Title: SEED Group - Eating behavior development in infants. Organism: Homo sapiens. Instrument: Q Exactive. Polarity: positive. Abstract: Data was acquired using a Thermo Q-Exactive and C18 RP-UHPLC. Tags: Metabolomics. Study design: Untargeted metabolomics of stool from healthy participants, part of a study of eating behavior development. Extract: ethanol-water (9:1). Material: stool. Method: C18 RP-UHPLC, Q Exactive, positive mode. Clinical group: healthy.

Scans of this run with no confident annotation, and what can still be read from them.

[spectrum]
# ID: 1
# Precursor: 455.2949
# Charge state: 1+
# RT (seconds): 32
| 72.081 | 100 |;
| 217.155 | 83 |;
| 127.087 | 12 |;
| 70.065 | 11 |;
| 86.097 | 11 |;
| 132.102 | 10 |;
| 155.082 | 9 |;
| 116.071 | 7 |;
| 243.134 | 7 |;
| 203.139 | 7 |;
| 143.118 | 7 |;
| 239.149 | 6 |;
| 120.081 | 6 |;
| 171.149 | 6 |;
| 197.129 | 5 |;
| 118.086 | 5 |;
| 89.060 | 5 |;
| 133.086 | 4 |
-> Small ions: 120.081 C8H10N+, 118.086 C5H12NO2+, 116.071 C5H10NO2+, 86.097 C5H12N+, 72.081 C4H10N+, 70.065 C4H8N+. Ranked ion formulas (unconfirmed): C20H43N2O9+ 0.11. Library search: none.

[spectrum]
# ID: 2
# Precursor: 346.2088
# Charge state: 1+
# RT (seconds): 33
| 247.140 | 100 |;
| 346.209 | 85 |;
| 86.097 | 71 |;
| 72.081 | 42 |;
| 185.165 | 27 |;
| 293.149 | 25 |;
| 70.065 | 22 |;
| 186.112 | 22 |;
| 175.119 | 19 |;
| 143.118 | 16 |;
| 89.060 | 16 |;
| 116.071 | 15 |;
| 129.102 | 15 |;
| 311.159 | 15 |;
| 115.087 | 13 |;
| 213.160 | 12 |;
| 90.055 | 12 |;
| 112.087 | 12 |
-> Tentative composition C14H28N5O5+. This ion alone may not settle the call.
Fragment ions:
- 346.209 C14H28N5O5+ (precursor)
- 247.140 C9H19N4O4+ loss of C5H9NO
- 213.160 C11H21N2O2+
- 186.112 C9H16NO3+
- 185.165 C10H21N2O+
- 175.119 C6H15N4O2+
- 143.118 C7H15N2O+
- 129.102 C6H13N2O+
- 116.071 C5H10NO2+
- 115.087 C5H11N2O+
- 112.087 C5H10N3+
- 90.055 C3H8NO2+
- 89.060 C4H9O2+
- 86.097 C5H12N+
- 72.081 C4H10N+
- 70.065 C4H8N+

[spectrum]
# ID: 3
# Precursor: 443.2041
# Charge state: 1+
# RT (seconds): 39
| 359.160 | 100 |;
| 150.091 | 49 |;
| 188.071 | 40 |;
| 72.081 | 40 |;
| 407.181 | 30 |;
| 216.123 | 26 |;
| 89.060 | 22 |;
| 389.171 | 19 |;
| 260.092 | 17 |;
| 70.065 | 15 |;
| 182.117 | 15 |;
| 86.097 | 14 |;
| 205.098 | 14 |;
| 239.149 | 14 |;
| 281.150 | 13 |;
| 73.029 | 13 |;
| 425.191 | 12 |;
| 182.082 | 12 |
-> Small ions: 89.060 C4H9O2+, 86.097 C5H12N+, 73.029 C3H5O2+, 72.081 C4H10N+, 70.065 C4H8N+. Often a marker: 89.060 (polyethylene glycol unit), 70.065 (proline immonium); isomers are possible. Ranked ion formulas (unconfirmed): C20H31N2O9+ 0.25. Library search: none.

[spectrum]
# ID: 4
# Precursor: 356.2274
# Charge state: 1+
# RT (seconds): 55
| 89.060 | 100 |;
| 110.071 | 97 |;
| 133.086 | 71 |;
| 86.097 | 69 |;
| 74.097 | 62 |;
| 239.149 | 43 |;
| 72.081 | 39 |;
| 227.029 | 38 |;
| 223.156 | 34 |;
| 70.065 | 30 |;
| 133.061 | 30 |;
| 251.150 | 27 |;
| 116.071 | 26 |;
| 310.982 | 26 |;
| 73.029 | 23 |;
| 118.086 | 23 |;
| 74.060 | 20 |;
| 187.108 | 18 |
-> Small ions: 118.086 C5H12NO2+, 116.071 C5H10NO2+, 89.060 C4H9O2+, 86.097 C5H12N+, 74.097 C4H12N+, 74.060 C3H8NO+, 73.029 C3H5O2+, 72.081 C4H10N+, 70.065 C4H8N+. Often a marker: 89.060 (polyethylene glycol unit), 86.097 (leucine or isoleucine immonium), 70.065 (proline immonium); isomers are possible. Formula: undetermined. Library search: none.

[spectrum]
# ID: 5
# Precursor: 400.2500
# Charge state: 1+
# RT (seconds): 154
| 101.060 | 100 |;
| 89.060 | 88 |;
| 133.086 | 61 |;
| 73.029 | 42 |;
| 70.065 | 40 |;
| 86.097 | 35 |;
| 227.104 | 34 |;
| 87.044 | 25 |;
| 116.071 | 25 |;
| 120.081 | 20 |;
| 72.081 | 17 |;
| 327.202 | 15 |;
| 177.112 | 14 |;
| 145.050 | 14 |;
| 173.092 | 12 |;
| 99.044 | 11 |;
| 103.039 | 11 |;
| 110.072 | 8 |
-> Small ions: 173.092 C7H13N2O3+, 120.081 C8H10N+, 116.071 C5H10NO2+, 103.039 C4H7O3+, 89.060 C4H9O2+, 87.044 C4H7O2+, 86.097 C5H12N+, 73.029 C3H5O2+, 72.081 C4H10N+, 70.065 C4H8N+. Often a marker: 120.081 (phenylalanine immonium), 89.060 (polyethylene glycol unit), 86.097 (leucine or isoleucine immonium); isomers are possible. Formula: undetermined. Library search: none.

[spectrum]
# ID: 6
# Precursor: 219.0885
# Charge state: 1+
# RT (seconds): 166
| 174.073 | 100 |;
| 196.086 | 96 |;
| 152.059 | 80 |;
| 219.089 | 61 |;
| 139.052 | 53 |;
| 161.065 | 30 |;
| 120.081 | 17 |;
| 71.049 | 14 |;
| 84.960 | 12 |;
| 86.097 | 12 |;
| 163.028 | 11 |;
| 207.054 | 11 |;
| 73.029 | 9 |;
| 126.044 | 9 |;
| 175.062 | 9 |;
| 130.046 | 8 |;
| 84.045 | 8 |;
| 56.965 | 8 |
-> Small ions: 120.081 C8H10N+, 86.097 C5H12N+, 84.045 C4H6NO+, 73.029 C3H5O2+, 71.049 C4H7O+. Often a marker: 120.081 (phenylalanine immonium); isomers are possible. Formula: undetermined. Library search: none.

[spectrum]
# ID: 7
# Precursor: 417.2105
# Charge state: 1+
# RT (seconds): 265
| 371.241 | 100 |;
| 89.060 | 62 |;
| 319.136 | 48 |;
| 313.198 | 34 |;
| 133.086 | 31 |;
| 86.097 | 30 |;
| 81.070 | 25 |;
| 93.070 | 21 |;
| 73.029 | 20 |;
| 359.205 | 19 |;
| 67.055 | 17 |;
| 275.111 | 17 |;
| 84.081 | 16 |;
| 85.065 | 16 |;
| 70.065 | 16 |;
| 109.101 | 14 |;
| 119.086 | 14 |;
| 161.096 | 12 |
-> Small ions: 119.086 C9H11+, 109.101 C8H13+, 93.070 C7H9+, 89.060 C4H9O2+, 86.097 C5H12N+, 85.065 C5H9O+, 84.081 C5H10N+, 81.070 C6H9+, 73.029 C3H5O2+, 70.065 C4H8N+, 67.055 C5H7+. Often a marker: 89.060 (polyethylene glycol unit), 86.097 (leucine or isoleucine immonium), 84.081 (lysine or pipecolate immonium); isomers are possible. Formula: undetermined. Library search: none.

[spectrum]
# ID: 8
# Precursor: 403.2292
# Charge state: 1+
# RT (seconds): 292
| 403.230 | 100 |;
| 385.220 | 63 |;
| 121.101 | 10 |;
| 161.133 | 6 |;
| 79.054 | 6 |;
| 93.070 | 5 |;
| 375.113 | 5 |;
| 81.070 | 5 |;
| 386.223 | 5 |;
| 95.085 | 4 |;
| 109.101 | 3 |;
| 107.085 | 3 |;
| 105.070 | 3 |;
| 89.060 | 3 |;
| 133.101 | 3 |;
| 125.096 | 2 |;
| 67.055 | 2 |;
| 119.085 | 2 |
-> Tentative composition C18H36NaO8+.
Fragment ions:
- 403.230 C18H36NaO8+ (precursor)
- 385.220 C18H34NaO7+ loss of H2O
- 161.133 C12H17+
- 121.101 C9H13+
- 109.101 C8H13+
- 107.085 C8H11+
- 105.070 C8H9+
- 95.085 C7H11+
- 93.070 C7H9+
- 89.060 C4H9O2+
- 81.070 C6H9+
- 79.054 C6H7+

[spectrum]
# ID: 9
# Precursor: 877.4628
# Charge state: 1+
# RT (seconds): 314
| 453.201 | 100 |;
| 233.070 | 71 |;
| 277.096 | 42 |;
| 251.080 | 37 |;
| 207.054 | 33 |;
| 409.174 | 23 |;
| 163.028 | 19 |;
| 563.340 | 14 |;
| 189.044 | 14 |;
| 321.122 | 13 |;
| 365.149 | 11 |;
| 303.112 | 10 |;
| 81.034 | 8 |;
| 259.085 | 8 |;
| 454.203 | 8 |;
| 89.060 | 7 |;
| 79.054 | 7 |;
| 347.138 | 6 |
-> Small ions: 89.060 C4H9O2+, 79.054 C6H7+. Formula: undetermined. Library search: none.

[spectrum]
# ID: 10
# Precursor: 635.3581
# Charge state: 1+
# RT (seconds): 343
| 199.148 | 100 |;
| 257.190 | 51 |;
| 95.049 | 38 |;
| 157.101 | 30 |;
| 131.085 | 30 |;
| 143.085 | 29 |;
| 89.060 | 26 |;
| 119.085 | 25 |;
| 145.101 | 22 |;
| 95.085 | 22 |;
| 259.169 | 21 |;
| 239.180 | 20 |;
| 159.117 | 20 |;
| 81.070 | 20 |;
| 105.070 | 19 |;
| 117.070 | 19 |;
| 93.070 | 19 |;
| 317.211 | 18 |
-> Tentative composition C29H56NaO13+. This ion alone may not settle the call.
Fragment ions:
- 317.211 C20H29O3+
- 259.169 C17H23O2+
- 257.190 C18H25O+
- 239.180 C18H23+
- 199.148 C15H19+
- 159.117 C12H15+
- 157.101 C12H13+
- 145.101 C11H13+
- 143.085 C11H11+
- 131.085 C10H11+
- 119.085 C9H11+
- 117.070 C9H9+
- 105.070 C8H9+
- 95.085 C7H11+
- 95.049 C6H7O+
- 93.070 C7H9+
- 89.060 C4H9O2+
- 81.070 C6H9+

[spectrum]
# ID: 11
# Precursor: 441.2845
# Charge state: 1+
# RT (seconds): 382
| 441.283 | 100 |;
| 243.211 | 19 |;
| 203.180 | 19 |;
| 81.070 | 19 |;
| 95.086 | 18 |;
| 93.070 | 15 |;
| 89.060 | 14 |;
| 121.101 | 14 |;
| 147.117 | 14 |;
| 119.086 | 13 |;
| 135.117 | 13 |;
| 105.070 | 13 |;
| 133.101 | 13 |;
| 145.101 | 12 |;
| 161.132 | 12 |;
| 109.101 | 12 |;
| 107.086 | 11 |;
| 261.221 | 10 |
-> Tentative composition C22H42NaO7+. This ion alone may not settle the call.
Fragment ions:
- 441.283 C22H42NaO7+ (precursor)
- 203.180 C15H23+
- 161.132 C12H17+
- 147.117 C11H15+
- 145.101 C11H13+
- 135.117 C10H15+
- 121.101 C9H13+
- 119.086 C9H11+
- 109.101 C8H13+
- 107.086 C8H11+
- 105.070 C8H9+
- 95.086 C7H11+
- 93.070 C7H9+
- 89.060 C4H9O2+
- 81.070 C6H9+

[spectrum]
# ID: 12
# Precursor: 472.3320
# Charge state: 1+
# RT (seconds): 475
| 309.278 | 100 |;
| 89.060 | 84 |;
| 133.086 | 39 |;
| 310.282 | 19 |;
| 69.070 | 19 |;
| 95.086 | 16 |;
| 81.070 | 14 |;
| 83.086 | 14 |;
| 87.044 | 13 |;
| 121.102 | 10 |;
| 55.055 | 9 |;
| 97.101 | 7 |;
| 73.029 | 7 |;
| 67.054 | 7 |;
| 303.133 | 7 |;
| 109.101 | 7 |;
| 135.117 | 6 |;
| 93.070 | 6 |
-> Small ions: 135.117 C10H15+, 121.102 C9H13+, 109.101 C8H13+, 97.101 C7H13+, 95.086 C7H11+, 93.070 C7H9+, 89.060 C4H9O2+, 87.044 C4H7O2+, 83.086 C6H11+, 81.070 C6H9+, 73.029 C3H5O2+, 69.070 C5H9+, 67.054 C5H7+, 55.055 C4H7+. Often a marker: 89.060 (polyethylene glycol unit); isomers are possible. Formula: undetermined. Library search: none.

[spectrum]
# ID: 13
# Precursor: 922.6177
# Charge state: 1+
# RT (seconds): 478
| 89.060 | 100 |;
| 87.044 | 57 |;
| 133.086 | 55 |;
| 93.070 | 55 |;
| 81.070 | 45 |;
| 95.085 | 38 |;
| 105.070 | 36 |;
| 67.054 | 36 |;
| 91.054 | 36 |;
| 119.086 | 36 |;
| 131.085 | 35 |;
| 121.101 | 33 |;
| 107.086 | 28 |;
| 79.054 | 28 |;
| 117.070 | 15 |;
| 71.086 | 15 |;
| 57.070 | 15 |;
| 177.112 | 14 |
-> Small ions: 131.085 C10H11+, 121.101 C9H13+, 119.086 C9H11+, 117.070 C9H9+, 107.086 C8H11+, 105.070 C8H9+, 95.085 C7H11+, 93.070 C7H9+, 91.054 C7H7+, 89.060 C4H9O2+, 87.044 C4H7O2+, 81.070 C6H9+, 79.054 C6H7+, 71.086 C5H11+, 67.054 C5H7+, 57.070 C4H9+. Often a marker: 91.054 (benzyl or tropylium), 89.060 (polyethylene glycol unit); isomers are possible. Formula: undetermined. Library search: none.

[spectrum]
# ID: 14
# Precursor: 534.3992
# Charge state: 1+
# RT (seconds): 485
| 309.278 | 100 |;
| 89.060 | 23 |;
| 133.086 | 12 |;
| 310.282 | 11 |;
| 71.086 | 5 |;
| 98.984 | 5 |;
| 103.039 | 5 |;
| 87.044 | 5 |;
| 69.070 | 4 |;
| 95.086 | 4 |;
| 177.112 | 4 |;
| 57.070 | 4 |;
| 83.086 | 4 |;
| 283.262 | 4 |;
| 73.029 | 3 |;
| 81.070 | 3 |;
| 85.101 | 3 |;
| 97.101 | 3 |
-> Tentative composition C28H56NO8+. This ion alone may not settle the call.
Fragment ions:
- 309.278 C20H37O2+
- 103.039 C4H7O3+
- 95.086 C7H11+
- 87.044 C4H7O2+
- 71.086 C5H11+
- 69.070 C5H9+
- 57.070 C4H9+

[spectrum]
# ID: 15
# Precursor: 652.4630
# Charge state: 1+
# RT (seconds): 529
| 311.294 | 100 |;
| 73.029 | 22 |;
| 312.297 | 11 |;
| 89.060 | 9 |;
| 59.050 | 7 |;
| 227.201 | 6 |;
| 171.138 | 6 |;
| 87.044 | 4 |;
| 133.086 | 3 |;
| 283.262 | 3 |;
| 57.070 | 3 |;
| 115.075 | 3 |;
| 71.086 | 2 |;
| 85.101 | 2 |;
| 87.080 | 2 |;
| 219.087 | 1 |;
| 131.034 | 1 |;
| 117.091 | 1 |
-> Small ions: 89.060 C4H9O2+, 73.029 C3H5O2+, 59.050 C3H7O+. Ranked ion formulas (unconfirmed): C33H66NO11+ 0.34. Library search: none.
